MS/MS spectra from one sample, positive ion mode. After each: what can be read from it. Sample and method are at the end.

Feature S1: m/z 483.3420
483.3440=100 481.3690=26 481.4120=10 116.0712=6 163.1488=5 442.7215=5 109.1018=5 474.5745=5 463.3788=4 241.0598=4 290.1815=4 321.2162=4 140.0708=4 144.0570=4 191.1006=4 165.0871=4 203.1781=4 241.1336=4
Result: By mass alone: 116.0712 C5H10NO2+, 109.1018 C8H13+. Retention 10.5 min.

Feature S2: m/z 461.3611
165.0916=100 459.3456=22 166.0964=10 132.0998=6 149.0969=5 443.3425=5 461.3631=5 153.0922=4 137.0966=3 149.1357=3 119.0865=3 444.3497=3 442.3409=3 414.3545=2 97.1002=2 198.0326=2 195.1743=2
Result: Ion formula probably C29H49O4+. (p = 0.58). Retention 10.7 min.
Ranked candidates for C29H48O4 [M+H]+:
  13'-carboxy-alpha-tocopherol, Cc1c(C)c2c(c(C)c1O)CCC(C)(CCCC(C)CCCC(C)CCCC(C)C(=O)O)O2 0.43
  not listed 0.57
Peak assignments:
  149.0969 C10H13O+
  165.0916 C10H13O2+
  461.3631 C29H49O4+ (precursor)

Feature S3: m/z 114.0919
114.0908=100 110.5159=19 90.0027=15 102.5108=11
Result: Ion formula probably C6H12NO+. A better scan would help confirm this. Retention 10.9 min.

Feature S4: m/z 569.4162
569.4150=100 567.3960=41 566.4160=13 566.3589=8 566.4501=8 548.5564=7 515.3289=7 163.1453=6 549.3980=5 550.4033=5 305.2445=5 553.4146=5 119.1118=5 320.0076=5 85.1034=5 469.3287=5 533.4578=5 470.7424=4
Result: Ion formula probably C34H58NaO5+. This ion alone may not settle the call. Retention 11.2 min.

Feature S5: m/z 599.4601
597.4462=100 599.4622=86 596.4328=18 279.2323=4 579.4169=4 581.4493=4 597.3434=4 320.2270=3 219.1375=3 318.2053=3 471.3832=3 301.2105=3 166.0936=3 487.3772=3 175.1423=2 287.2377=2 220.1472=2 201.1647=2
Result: Ion formula probably C38H61O5+. What was isolated is the M+2 isotope of that ion. Retention 11.2 min.

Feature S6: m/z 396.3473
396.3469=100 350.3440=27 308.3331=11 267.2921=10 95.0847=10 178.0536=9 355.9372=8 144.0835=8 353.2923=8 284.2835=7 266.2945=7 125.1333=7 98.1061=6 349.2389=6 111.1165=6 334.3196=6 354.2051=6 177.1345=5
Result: Ion formula probably C24H46NO3+. Retention 11.4 min.

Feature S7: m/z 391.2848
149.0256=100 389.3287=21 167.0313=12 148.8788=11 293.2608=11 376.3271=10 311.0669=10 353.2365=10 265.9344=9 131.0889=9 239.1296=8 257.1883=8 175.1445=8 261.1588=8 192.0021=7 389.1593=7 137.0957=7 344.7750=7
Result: Tentatively Dioctyl Phthalate, CCCCCCCCOC(=O)c1ccccc1C(=O)OCCCCCCCC or a related isomer (C24H38O4, [M+H]+). (p = 0.60). Retention 11.6 min.
Ranked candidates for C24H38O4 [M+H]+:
  Dioctyl Phthalate, CCCCCCCCOC(=O)c1ccccc1C(=O)OCCCCCCCC 0.06
  2-hexadecoxycarbonylbenzoic acid, CCCCCCCCCCCCCCCCOC(=O)c1ccccc1C(=O)O 0.04
  Di-n-2-propylpentylphthalate, CCCC(CCC)COC(=O)c1ccccc1C(=O)OCC(CCC)CCC 0.03
  not listed 0.87
Peak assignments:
  137.0957 C9H13O+
  149.0256 C8H5O3+
  239.1296 C13H19O4+ loss of C11H20

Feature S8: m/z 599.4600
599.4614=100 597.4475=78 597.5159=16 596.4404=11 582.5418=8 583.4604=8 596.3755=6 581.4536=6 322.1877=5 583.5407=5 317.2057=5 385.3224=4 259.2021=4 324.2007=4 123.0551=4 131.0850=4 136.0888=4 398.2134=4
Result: Ion formula probably C36H64NaO5+. This ion alone may not settle the call. Retention 11.8 min.

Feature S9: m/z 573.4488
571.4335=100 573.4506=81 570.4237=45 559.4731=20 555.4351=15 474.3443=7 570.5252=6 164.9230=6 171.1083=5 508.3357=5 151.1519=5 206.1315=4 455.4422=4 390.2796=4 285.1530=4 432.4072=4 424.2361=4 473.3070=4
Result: Formula candidates: C31H61N2O7+ (56% of fragment height). Top candidate: [M+H]+ of C31H60N2O7. Assuming C31H61N2O7+: fragments: 555.4351 C31H59N2O6+, 474.3443 C25H48NO7+, 432.4072 C25H54NO4+. Retention 12.0 min.

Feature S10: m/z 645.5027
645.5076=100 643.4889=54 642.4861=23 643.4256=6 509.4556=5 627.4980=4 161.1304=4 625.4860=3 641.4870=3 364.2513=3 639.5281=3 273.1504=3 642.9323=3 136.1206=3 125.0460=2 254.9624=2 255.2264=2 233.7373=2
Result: Ion formula probably C40H69O6+. A better scan would help confirm this. Retention 12.1 min.

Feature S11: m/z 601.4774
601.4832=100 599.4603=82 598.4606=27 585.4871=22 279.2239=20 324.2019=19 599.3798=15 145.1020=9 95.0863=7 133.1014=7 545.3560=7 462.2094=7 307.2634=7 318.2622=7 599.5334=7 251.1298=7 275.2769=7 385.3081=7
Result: By mass alone: 145.1020 C11H13+, 95.0863 C7H11+. Formula candidates: C33H65N2O7+ (69% of fragment height). Retention 12.2 min.

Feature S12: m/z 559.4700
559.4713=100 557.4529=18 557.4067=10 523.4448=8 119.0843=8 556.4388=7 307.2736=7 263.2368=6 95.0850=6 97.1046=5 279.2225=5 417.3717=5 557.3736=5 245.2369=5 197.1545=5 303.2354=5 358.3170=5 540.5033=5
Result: Ion formula probably C36H63O4+. A better scan would help confirm this. Retention 12.3 min.

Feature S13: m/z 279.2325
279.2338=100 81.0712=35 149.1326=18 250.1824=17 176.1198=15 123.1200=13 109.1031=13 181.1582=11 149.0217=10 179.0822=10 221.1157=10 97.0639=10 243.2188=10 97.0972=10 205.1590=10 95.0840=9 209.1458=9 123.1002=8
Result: Ion formula C18H31O2+; adduct and structure open. Retention 12.3 min.

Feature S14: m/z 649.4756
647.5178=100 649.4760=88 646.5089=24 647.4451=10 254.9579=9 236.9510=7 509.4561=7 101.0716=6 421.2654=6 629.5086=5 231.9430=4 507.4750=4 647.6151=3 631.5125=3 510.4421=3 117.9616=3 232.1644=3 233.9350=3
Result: Ion formula probably C40H66NaO5+. This ion alone may not settle the call. Some main peaks are unassigned, so the spectrum may be mixed. Retention 12.5 min.

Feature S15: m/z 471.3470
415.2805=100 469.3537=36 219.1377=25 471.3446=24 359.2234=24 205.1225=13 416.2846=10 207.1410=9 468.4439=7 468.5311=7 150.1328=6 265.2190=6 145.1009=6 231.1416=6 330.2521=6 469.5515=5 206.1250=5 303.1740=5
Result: Ion formula probably C30H47O4+. Retention 12.6 min.

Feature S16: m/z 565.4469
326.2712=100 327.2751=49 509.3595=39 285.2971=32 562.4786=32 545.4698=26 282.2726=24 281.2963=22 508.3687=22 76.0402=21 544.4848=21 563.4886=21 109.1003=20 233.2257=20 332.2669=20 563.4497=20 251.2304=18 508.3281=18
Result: By mass alone: 76.0402 C2H6NO2+. Retention 13.7 min.

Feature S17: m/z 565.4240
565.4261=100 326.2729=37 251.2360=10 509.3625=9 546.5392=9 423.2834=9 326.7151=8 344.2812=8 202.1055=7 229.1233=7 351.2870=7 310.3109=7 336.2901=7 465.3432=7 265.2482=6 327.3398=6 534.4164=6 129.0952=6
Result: Precursor loses C4H8 to 509.3625. Retention 13.7 min.

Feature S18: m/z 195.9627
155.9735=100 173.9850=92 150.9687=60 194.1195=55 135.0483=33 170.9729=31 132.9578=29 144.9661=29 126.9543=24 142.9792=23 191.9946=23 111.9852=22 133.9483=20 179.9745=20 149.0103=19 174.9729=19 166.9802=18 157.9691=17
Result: Reads as inorganic or metal-containing ion. A better scan would help confirm this. (p = 0.77). Retention 15.0 min.

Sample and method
Sample origin: Mus musculus
Acquired on: maXis
Preparation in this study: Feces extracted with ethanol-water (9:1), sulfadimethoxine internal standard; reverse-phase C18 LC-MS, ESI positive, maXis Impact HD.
Antibiotics: none
Extract: ethanol-water (9:1)
Genotype: Cd8a knockout
Material: feces
Treatment: high-fat diet
Time: 6 months
Strain: B6
Health: FVB NASH driven HCC, CD8ko
Method: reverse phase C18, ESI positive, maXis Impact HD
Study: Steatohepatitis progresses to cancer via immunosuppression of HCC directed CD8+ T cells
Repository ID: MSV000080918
